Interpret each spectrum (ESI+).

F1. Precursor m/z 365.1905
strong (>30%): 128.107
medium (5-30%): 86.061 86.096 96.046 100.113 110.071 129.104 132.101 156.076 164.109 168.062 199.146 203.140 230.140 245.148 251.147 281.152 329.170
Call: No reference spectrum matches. No formula scored well. Neutral losses: C6H10O5 to 203.140. Fragments with one fitting formula: 156.076 C6H10N3O2+, 128.107 C7H14NO+, 110.071 C5H8N3+, 86.096 C5H12N+. Often a marker: 110.071 (histidine immonium), 86.096 (leucine or isoleucine immonium); isomers are possible. tR 1.9 min.

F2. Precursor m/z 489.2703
strong (>30%): 136.075 [C8H10NO+] 229.154 [C11H21N2O3+] 233.128 [C13H17N2O2+] 263.138 [C14H19N2O3+]
medium (5-30%): 70.066 [C4H8N+] 116.070 [C5H10NO2+] 183.149 [C10H19N2O+] 201.123 [C9H17N2O3+] 211.143 [C11H19N2O2+] 229.117 230.158 235.143 261.122 [C14H17N2O3+] 264.141 279.133 [C14H19N2O4+] 374.207 [C20H28N3O4+] 376.187 [C19H26N3O5+] 489.272 [C25H37N4O6+ (precursor)]
Call: [M+H]+ of C25H36N4O6; a weak lead is CC(C)CC(N)C(=O)N1CCCC1C(=O)NC(Cc1ccc(O)cc1)C(=O)N1CCCC1C(=O)O or something close to it. Likely class: Polypeptides. Estimated probability 0.52. tR 2.7 min.
Structure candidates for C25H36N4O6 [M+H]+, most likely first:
- CC(C)CC(N)C(=O)N1CCCC1C(=O)NC(Cc1ccc(O)cc1)C(=O)N1CCCC1C(=O)O: 0.11
- not listed: 0.89

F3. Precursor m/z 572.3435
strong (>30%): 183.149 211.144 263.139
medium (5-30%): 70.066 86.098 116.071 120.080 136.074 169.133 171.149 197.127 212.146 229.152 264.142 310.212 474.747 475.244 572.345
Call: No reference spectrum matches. No formula scored well. Fragments with one fitting formula: 171.149 C9H19N2O+, 120.080 C8H10N+, 116.071 C5H10NO2+, 70.066 C4H8N+. Often a marker: 70.066 (proline immonium); isomers are possible. tR 3.5 min.

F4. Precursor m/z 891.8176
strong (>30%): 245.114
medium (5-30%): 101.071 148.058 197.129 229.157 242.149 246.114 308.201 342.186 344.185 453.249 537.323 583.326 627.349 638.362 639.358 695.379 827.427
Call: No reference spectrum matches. No formula scored well. Fragments with one fitting formula: 101.071 C4H9N2O+. tR 4.3 min.

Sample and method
Acquired on: impact
Setting: static 24-well plate, 37 C
Run type: medium control
Medium: LB
Time: 72 h
Title: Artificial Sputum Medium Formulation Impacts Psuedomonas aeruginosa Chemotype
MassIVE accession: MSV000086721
